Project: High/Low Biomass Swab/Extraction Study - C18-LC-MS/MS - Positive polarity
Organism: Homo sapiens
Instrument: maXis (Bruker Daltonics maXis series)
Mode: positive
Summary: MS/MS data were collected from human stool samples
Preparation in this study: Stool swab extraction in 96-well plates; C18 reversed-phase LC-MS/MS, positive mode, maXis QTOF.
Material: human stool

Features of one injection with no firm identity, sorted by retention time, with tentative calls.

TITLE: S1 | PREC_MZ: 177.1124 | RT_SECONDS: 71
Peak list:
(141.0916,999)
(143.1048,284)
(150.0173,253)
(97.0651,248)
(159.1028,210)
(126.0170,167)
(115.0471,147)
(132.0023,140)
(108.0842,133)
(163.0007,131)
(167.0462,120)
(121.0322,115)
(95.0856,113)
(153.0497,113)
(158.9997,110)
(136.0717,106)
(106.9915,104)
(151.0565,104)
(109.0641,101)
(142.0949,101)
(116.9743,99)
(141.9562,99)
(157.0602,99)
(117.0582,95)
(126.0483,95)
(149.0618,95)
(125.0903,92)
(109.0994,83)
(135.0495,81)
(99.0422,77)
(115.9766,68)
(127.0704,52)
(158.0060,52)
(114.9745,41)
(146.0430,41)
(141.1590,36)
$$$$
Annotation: Precursor loses H2O to 159.1028, 2 H2O to 141.0916. Assigned ions: 159.1028 C8H15O3+, 141.0916 C8H13O2+, 97.0651 C6H9O+. Tentative composition C8H17O4+.

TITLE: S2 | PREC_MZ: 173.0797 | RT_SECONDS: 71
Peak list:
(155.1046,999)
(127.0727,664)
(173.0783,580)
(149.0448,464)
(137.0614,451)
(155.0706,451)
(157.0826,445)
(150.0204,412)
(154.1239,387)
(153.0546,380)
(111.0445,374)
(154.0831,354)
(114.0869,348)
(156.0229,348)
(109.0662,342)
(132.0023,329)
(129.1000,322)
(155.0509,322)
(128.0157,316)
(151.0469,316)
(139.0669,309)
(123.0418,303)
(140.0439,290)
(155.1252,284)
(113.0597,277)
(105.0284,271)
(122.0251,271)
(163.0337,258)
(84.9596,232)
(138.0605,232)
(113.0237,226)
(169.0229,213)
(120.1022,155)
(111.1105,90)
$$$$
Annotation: Small ions: 113.0237 C5H5O3+. No confident formula. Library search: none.

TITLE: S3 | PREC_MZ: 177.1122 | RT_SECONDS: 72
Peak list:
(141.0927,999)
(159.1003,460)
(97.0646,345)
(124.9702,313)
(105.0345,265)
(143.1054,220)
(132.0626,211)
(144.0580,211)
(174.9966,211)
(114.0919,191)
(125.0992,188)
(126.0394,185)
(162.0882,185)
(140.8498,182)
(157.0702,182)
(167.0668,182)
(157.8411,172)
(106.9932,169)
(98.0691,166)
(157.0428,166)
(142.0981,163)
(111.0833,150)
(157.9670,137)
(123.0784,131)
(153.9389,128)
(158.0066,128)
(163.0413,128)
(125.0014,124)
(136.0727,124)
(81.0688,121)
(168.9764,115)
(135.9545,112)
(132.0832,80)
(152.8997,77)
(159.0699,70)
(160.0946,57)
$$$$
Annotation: Precursor loses H2O to 159.1003. Tentative composition C8H17O4+. Much of the strong signal is not assigned to this ion.

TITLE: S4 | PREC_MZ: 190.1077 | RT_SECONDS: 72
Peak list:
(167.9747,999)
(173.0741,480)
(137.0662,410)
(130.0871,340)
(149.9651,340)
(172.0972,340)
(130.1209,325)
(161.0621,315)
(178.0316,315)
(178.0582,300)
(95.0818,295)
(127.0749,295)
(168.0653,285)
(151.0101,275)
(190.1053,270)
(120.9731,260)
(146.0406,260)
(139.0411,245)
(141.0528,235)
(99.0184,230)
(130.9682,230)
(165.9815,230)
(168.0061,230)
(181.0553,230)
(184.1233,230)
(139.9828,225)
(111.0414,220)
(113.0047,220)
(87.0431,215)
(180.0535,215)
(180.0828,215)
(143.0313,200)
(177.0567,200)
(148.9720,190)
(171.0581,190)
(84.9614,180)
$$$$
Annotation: Precursor loses H2O to 172.0972, C2H4O2 to 130.0871. Tentative composition C8H16NO4+. Much of the strong signal is not assigned to this ion.

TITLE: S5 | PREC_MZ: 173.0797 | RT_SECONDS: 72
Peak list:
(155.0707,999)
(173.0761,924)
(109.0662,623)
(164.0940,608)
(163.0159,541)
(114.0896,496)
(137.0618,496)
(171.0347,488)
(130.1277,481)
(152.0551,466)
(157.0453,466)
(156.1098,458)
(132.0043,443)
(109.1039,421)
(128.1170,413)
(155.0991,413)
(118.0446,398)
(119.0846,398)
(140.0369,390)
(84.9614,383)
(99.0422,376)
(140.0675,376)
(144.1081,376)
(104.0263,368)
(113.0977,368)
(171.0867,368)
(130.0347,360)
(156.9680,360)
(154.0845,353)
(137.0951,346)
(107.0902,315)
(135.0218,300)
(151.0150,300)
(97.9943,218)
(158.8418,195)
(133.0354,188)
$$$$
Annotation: No confident formula. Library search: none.

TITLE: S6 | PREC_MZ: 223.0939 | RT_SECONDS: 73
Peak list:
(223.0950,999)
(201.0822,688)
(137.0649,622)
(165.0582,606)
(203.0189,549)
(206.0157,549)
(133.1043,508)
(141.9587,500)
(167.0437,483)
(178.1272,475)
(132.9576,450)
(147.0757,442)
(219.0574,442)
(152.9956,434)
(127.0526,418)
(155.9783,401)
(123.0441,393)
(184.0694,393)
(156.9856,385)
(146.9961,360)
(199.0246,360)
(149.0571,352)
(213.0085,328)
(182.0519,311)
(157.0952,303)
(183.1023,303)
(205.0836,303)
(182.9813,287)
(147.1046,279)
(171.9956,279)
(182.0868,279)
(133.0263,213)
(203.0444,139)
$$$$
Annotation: Precursor loses H2O to 205.0836. Small ions: 147.0757 C5H11N2O3+. No confident formula. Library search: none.

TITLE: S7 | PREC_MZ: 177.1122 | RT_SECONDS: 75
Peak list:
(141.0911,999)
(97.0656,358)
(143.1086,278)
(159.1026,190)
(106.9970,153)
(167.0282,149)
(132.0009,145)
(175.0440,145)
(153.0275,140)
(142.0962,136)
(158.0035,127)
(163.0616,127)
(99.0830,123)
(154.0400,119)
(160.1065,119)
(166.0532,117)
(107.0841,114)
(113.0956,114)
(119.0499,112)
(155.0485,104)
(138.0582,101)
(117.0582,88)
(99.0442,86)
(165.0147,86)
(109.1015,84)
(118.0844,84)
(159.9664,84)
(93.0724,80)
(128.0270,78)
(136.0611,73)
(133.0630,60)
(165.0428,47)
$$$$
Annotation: Precursor loses H2O to 159.1026, 2 H2O to 141.0911, CH2O2 + H2O to 113.0956. The ion is C8H17O4+. Much of the strong signal is not assigned to this ion.

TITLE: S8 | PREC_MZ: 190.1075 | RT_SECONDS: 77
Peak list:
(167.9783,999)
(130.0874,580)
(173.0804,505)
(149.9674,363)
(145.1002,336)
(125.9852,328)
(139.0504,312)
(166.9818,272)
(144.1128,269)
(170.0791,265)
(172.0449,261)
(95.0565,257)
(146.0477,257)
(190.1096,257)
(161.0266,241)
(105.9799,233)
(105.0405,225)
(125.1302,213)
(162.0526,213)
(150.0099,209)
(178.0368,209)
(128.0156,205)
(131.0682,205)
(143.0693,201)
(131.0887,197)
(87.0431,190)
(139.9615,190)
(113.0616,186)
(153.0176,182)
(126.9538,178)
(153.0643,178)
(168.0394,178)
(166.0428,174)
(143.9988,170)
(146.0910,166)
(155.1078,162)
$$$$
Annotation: Precursor loses NH3 to 173.0804, C2H4O2 to 130.0874. Tentative composition C8H16NO4+. Much of the strong signal is not assigned to this ion.

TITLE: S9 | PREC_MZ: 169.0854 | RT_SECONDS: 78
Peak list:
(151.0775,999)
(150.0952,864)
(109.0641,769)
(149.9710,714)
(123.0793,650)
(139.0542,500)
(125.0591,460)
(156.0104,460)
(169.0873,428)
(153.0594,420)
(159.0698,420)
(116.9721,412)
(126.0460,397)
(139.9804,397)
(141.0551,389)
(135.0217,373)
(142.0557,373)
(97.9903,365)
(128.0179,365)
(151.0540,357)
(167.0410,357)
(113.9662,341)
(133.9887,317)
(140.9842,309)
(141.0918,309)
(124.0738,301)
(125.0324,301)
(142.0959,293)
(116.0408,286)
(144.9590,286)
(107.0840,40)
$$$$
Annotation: Precursor loses C2H4 to 141.0551, CH2O2 to 123.0793, C2H4O2 to 109.0641. Tentative composition C9H13O3+. Much of the strong signal is not assigned to this ion.

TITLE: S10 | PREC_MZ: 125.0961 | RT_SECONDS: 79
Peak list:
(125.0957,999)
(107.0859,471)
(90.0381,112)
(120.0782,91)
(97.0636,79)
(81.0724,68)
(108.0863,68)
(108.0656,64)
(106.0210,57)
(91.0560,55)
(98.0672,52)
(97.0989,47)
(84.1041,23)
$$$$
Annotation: Precursor loses H2O to 107.0859, C2H4 to 97.0636. Tentative composition C8H13O+.

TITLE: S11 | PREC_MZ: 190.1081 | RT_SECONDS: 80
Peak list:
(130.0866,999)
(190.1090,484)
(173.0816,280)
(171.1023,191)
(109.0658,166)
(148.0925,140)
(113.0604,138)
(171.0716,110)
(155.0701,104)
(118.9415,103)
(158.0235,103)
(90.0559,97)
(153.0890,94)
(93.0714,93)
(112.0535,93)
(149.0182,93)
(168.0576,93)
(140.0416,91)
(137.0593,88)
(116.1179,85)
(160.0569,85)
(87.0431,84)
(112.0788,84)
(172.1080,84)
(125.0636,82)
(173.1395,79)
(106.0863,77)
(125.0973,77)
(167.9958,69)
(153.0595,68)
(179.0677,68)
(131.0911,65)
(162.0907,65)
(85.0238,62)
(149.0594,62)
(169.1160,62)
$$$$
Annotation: Precursor loses NH3 to 173.0816, H2O + NH3 to 155.0701, C2H4O2 to 130.0866. Tentative composition C8H16NO4+.

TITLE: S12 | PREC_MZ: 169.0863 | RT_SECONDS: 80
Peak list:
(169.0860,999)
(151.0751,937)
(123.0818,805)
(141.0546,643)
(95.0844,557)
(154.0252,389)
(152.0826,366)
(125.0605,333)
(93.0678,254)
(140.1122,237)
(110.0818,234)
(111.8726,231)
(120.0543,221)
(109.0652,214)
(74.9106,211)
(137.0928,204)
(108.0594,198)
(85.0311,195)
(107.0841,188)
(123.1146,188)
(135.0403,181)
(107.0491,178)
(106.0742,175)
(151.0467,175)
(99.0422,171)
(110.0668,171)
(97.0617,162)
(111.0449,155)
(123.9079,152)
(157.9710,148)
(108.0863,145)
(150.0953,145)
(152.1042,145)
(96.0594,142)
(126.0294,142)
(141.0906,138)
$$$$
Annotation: Precursor loses H2O to 151.0751, C2H4 to 141.0546, CH2O2 to 123.0818, C2H4O2 to 109.0652. The ion is C9H13O3+.

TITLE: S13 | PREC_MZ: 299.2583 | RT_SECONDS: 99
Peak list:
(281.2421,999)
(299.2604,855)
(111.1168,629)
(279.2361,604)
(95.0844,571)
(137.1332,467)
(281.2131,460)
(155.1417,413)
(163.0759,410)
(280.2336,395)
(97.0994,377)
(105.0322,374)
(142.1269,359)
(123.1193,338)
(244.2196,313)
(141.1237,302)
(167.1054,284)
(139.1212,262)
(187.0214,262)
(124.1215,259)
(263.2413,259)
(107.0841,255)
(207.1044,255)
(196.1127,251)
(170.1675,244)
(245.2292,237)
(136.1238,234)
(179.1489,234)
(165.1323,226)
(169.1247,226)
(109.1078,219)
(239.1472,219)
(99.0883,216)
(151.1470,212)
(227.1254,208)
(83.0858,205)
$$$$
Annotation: The ion is C18H35O3+. Much of the strong signal is not assigned to this ion.

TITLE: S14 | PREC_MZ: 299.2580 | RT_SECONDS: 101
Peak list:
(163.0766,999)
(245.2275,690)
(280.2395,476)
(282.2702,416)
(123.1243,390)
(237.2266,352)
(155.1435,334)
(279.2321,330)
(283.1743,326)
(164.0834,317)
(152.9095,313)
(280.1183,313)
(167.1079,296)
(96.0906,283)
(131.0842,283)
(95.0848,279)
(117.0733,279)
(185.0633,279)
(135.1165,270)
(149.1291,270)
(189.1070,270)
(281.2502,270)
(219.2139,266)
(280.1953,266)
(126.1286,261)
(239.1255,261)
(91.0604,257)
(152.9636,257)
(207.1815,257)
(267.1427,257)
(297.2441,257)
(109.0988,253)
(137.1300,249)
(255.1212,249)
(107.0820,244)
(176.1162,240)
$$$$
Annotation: Precursor loses 3 H2O to 245.2275. Tentative composition C18H35O3+. Much of the strong signal is not assigned to this ion.

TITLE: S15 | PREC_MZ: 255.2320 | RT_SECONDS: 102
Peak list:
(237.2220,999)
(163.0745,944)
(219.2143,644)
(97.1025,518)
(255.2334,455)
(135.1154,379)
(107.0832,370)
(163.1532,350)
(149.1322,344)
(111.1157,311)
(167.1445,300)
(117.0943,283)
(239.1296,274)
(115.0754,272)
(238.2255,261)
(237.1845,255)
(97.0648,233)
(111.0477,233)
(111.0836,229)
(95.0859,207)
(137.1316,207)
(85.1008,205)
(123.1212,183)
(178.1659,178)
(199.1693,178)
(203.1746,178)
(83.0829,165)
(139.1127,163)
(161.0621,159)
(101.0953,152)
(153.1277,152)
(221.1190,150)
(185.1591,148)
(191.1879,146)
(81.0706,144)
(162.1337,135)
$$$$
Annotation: Precursor loses H2O to 237.2220, C4H8 to 199.1693. Fragment formulas: 237.2220 C16H29O+, 167.1445 C11H19O+, 115.0754 C6H11O2+, 111.1157 C8H15+, 97.1025 C7H13+, 97.0648 C6H9O+. The ion is C16H31O2+.
